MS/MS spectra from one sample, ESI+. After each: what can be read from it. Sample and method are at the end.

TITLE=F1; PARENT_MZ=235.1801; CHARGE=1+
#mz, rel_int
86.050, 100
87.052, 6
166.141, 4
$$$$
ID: Best ion formula, uncertain: C14H23N2O+. This scan alone may not settle the call. Some main peaks are unassigned, so the spectrum may be mixed. It comes off at 29.7 min. Energy setting: 35.

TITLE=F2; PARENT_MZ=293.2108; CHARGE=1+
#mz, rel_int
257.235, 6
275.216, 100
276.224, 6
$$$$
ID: Best ion formula, uncertain: C18H29O3+. This scan alone may not settle the call. Some main peaks are unassigned, so the spectrum may be mixed. It comes off at 29.7 min. Energy setting: 35.

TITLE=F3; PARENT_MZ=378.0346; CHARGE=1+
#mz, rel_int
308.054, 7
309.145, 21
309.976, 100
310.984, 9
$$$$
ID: Likely inorganic or metal-containing ion. It comes off at 29.8 min. Energy setting: 35.

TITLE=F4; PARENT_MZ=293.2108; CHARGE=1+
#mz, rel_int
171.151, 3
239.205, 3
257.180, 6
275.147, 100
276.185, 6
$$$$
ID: Best ion formula, uncertain: C18H29O3+. This scan alone may not settle the call. Some main peaks are unassigned, so the spectrum may be mixed. It comes off at 29.8 min. Energy setting: 35.

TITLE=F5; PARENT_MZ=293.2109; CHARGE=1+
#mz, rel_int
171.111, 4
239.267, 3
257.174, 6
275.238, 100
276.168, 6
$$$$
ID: Best ion formula, uncertain: C18H29O3+. This scan alone may not settle the call. Some main peaks are unassigned, so the spectrum may be mixed. It comes off at 29.8 min. Energy setting: 35.

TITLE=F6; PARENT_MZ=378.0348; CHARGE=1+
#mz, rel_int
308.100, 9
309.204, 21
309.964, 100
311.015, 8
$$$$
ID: Likely inorganic or metal-containing ion. It comes off at 29.8 min. Energy setting: 35.

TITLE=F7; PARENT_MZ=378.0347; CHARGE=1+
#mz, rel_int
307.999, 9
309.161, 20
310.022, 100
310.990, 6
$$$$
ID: Likely inorganic or metal-containing ion. This scan alone may not settle the call. It comes off at 29.8 min. Energy setting: 35.

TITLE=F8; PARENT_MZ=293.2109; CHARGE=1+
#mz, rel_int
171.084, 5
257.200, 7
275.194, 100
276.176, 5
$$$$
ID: Best ion formula, uncertain: C18H29O3+. This scan alone may not settle the call. Some main peaks are unassigned, so the spectrum may be mixed. It comes off at 29.8 min. Energy setting: 35.

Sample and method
Listed for the study as a whole: Jatropha curcas, blank sample
Acquired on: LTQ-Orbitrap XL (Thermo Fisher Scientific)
Run details: dev stage: stage 2; organism: Jatropha curcas; tissue: fruit
Dataset: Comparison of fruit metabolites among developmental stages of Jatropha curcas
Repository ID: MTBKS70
